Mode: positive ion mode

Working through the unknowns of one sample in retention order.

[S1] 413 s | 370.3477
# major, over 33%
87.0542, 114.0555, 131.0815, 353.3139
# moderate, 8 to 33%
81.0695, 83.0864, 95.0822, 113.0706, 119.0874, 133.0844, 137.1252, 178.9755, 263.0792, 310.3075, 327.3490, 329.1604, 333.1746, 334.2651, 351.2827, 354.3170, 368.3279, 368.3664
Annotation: Small ions: 131.0815 C5H11N2O2+, 114.0555 C5H8NO2+, 113.0706 C5H9N2O+, 81.0695 C6H9+.

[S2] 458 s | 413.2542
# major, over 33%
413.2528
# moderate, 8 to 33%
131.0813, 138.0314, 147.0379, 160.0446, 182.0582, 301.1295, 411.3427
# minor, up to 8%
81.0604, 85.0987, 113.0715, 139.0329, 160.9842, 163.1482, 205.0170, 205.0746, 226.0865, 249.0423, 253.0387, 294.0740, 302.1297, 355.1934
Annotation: Small ions: 163.1482 C12H19+, 131.0813 C5H11N2O2+, 113.0715 C5H9N2O+.

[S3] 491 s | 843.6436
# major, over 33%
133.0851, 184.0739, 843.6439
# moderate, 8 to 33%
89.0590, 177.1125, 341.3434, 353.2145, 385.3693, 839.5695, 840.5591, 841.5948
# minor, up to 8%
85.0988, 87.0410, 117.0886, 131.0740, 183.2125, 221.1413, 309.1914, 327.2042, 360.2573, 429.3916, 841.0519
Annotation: Small ions: 89.0590 C4H9O2+. Possible markers: 89.0590 (polyethylene glycol unit).

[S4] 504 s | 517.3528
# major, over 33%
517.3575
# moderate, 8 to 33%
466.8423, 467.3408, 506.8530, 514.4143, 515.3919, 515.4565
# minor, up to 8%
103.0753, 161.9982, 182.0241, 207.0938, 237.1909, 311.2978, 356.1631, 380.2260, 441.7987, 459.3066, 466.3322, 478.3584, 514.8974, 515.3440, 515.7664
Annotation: Small ions: 103.0753 C5H11O2+.

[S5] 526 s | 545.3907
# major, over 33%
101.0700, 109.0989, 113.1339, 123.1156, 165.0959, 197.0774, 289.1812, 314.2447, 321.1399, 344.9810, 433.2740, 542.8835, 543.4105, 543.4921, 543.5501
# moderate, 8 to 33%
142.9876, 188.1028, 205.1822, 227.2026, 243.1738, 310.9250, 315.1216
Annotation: Unknown.

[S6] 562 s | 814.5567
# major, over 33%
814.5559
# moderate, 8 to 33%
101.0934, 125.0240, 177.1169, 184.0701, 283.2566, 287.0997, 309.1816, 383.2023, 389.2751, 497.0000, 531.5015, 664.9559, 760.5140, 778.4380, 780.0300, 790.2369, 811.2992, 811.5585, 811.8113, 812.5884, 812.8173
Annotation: Tentative composition C42H82NNaO10P+.
